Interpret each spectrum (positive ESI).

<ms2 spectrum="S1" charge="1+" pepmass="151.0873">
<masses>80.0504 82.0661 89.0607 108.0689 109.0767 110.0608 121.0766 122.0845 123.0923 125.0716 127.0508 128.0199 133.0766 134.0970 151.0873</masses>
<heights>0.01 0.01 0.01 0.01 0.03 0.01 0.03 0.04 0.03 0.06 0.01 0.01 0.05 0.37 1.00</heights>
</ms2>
Ion C8H11N2O+, likely [M+H]+ of C8H10N2O; structure open. RT 1.1 min.

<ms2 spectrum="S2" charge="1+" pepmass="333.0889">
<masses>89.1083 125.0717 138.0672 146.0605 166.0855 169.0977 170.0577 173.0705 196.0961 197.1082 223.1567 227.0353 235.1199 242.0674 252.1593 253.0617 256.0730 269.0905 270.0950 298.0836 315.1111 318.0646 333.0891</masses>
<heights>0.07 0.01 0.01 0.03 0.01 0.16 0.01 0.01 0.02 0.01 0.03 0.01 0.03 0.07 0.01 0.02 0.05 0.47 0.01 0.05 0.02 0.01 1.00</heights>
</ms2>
Small ions: 89.1083 C4H13N2+. RT 1.1 min.

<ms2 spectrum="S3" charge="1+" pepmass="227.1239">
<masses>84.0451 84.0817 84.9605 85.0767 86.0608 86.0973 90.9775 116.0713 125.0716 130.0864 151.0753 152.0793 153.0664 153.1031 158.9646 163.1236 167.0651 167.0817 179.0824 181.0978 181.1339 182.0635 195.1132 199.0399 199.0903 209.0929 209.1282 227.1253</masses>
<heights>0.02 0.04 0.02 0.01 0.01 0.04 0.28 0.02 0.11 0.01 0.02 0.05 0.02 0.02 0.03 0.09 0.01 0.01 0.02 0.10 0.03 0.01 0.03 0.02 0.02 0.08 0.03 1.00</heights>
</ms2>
Small ions: 153.1031 C8H13N2O+, 86.0973 C5H12N+, 84.0817 C5H10N+, 84.0451 C4H6NO+. RT 1.1 min.

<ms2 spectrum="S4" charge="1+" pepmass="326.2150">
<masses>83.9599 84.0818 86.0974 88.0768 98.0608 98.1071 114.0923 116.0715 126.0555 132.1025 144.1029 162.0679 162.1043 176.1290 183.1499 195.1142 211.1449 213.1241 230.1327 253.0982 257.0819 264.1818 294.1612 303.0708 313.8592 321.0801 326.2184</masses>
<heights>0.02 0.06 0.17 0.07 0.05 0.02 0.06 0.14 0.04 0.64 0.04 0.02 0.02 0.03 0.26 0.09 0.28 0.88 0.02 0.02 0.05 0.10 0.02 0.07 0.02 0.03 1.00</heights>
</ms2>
Small ions: 132.1025 C6H14NO2+, 126.0555 C6H8NO2+, 116.0715 C5H10NO2+, 114.0923 C6H12NO+, 98.0608 C5H8NO+, 86.0974 C5H12N+, 84.0818 C5H10N+. Commonly read as 86.0974 (leucine or isoleucine immonium), though other structures fit. RT 1.1 min.

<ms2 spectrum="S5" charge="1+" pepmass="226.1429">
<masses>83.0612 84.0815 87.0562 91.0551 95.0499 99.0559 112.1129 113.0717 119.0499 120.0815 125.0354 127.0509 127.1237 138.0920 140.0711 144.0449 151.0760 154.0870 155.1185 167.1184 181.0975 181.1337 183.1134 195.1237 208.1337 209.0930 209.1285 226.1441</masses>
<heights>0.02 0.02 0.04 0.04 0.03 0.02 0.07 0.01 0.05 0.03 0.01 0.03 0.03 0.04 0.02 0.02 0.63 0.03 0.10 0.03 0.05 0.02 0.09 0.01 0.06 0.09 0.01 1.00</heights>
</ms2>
Small ions: 155.1185 C8H15N2O+, 138.0920 C8H12NO+, 112.1129 C7H14N+, 95.0499 C6H7O+, 91.0551 C7H7+. RT 1.1 min.

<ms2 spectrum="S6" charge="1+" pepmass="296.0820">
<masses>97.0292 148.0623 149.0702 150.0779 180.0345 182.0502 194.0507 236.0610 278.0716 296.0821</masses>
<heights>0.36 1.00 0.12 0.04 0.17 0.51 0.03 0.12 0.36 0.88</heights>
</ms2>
Best ion formula, uncertain: C11H14N5O3S+. (p = 0.89). RT 1.1 min.
Peaks: 97.0292: C5H5O2+; 148.0623: C6H6N5+; 149.0702: C6H7N5+•; 150.0779: C6H8N5+; 180.0345: C6H6N5S+; 182.0502: C6H8N5S+; 236.0610: C9H10N5OS+ (loss of C2H4O2); 278.0716: C11H12N5O2S+ (loss of H2O); 296.0821: C11H14N5O3S+ (precursor)

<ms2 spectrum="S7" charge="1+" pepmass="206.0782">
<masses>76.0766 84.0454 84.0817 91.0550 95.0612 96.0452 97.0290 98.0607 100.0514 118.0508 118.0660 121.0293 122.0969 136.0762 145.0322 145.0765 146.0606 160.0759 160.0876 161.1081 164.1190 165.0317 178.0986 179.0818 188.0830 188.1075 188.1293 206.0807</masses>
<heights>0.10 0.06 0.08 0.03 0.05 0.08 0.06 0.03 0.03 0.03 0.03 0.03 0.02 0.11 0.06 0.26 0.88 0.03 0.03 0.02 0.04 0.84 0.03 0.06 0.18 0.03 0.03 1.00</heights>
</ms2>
Small ions: 136.0762 C8H10NO+, 97.0290 C5H5O2+, 96.0452 C5H6NO+, 84.0817 C5H10N+, 84.0454 C4H6NO+, 76.0766 C3H10NO+. RT 1.1 min.

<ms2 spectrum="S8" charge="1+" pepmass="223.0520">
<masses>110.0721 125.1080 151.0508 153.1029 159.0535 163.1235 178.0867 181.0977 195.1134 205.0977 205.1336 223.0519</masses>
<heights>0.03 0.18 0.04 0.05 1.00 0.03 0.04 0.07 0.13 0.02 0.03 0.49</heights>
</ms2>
Ion C8H12N2NaO2S+, likely [M+Na]+ of C8H12N2O2S; structure open. (p = 0.88). RT 1.1 min.
Peaks: 151.0508: C7H7N2O2+ (loss of CH5NaS); 159.0535: C7H8N2NaO+ (loss of CH4OS); 223.0519: C8H12N2NaO2S+ (precursor)
Possible structures for C8H12N2O2S [M+Na]+ (probability): C[S+]([O-])CCNC(=O)c1ccc[nH]1 (in silico), p=0.18; something else, p=0.82

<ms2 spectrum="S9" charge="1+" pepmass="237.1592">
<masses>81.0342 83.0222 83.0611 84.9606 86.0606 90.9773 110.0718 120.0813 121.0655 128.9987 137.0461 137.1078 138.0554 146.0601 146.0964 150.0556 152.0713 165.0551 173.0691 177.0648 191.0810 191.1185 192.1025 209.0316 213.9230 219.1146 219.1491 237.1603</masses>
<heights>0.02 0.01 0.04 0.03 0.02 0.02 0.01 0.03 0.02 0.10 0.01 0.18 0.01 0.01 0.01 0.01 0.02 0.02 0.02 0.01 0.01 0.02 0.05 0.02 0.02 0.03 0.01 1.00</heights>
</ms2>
Neutral losses: C2H7N to 192.1025. Small ions: 152.0713 C8H10NO2+, 138.0554 C7H8NO2+, 137.1078 C8H13N2+, 121.0655 C8H9O+, 120.0813 C8H10N+, 86.0606 C4H8NO+, 83.0611 C4H7N2+, 81.0342 C5H5O+. Commonly read as 120.0813 (phenylalanine immonium), though other structures fit. RT 1.1 min.

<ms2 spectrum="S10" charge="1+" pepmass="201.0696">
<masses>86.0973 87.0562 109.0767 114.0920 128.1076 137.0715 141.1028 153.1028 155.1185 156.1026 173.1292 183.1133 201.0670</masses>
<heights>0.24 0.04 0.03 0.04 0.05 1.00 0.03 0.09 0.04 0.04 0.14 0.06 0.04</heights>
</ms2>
Ion C8H13N2O2S+, likely [M+H]+ of C8H12N2O2S; structure open. This ion alone may not settle the call. (p = 0.81). RT 1.1 min.
Peaks: 86.0973: C5H12N+; 137.0715: C7H9N2O+ (loss of CH4OS); 153.1028: C8H13N2O+ (loss of OS)

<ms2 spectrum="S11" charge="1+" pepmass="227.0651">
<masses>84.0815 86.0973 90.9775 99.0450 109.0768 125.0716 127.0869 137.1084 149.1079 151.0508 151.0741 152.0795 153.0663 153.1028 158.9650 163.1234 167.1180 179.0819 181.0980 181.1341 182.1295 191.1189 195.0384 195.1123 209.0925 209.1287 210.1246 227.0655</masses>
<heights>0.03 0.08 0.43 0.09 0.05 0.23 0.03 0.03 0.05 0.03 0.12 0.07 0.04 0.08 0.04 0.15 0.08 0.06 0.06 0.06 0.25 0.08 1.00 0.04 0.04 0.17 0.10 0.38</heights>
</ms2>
Neutral losses: CH4O to 195.0384. Small ions: 125.0716 C6H9N2O+, 99.0450 C5H7O2+. RT 1.2 min.

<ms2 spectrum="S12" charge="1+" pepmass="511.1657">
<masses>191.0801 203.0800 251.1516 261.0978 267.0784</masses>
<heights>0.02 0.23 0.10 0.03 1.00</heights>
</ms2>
Best ion formula, uncertain: C20H32N4NaO6S2+. Class: Carboxylic acids and derivatives. (p = 0.88). RT 1.2 min.
Peaks: 203.0800: C9H12N2NaO2+

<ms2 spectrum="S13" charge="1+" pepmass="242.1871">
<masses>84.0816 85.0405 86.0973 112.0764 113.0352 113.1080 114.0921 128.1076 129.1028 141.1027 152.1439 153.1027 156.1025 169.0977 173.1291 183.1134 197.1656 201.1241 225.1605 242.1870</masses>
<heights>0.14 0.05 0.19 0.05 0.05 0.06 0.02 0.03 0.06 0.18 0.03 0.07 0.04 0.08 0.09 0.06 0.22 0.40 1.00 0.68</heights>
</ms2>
Ion C12H24N3O2+, likely [M+H]+ of C12H23N3O2; structure open. (p = 0.72). RT 1.2 min.
Peaks: 84.0816: C5H10N+; 85.0405: C3H5N2O+; 86.0973: C5H12N+; 112.0764: C6H10NO+; 113.0352: C4H5N2O2+; 113.1080: C6H13N2+; 129.1028: C6H13N2O+; 141.1027: C7H13N2O+; 153.1027: C8H13N2O+ (loss of C4H11NO); 169.0977: C8H13N2O2+ (loss of C4H11N); 173.1291: C8H17N2O2+ (loss of C4H7N); 183.1134: C9H15N2O2+ (loss of C3H9N); 197.1656: C11H21N2O+ (loss of CH3NO); 225.1605: C12H21N2O2+ (loss of NH3); 242.1870: C12H24N3O2+ (precursor)
Possible structures for C12H23N3O2 [M+H]+ (probability): 3-(4-aminobutyl)-6-(2-methylpropyl)piperazine-2,5-dione, CC(C)CC1NC(=O)C(CCCCN)NC1=O, p=0.40; 3-(4-aminobutyl)-6-[(2S)-butan-2-yl]piperazine-2,5-dione, CCC(C)C1NC(=O)C(CCCCN)NC1=O (in silico), p=0.10; something else, p=0.50

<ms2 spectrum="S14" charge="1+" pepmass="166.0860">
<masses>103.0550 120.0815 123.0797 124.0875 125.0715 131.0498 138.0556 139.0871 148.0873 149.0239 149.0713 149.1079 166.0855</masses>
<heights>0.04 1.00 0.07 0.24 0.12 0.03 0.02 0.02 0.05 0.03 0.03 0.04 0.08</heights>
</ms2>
[M+H]+ of C9H11NO2, probably Phenylalanine, NC(Cc1ccccc1)C(=O)O. Class: Carboxylic acids and derivatives. (p = 0.89). RT 1.2 min.
Peaks: 103.0550: C8H7+ (loss of CH5NO2); 120.0815: C8H10N+ phenylalanine immonium; 166.0855: C9H12NO2+ (precursor)
Possible structures for C9H11NO2 [M+H]+ (probability): Phenylalanine, NC(Cc1ccccc1)C(=O)O, p=0.89; something else, p=0.11

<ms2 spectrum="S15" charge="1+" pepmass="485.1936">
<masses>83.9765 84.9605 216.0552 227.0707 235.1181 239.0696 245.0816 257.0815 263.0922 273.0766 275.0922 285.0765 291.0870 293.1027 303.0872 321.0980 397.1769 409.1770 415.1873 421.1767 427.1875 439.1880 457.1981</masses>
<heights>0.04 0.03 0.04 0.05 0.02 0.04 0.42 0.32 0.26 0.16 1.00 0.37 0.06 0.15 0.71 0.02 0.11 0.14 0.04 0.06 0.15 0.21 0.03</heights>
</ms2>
Neutral losses: CH2O2 to 439.1880. Formula candidates: C25H29N2O8+ (score 0.89, explains 93%). Assuming C25H29N2O8+: fragment formulas: 439.1880 C24H27N2O6+, 427.1875 C23H27N2O6+, 421.1767 C24H25N2O5+, 415.1873 C22H27N2O6+, 409.1770 C23H25N2O5+, 397.1769 C22H25N2O5+, 303.0872 C16H15O6+, 293.1027 C15H17O6+, 291.0870 C15H15O6+, 285.0765 C16H13O5+, 275.0922 C15H15O5+, 273.0766 C15H13O5+, 263.0922 C14H15O5+, 257.0815 C15H13O4+, 245.0816 C14H13O4+, 227.0707 C14H11O3+. RT 1.2 min.

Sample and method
Listed for the study as a whole: Epicoccum, Bacillus
Mass spectrometer: Q Exactive
Study design: Crude extracts of fungal and bacterial strains isolated from citrus trees under high citrus greening (HLB) pressure were profiled by LC-MS. All strains inhibited Liberibacter crescens in vitro. The design has no replicated comparison groups.
Preparation in this study: Crude extracts of 1 L cultures grown for 1 week; analysed on a Q Exactive mass spectrometer.
Run details: time: 1 week; material: crude extract of culture
Dataset: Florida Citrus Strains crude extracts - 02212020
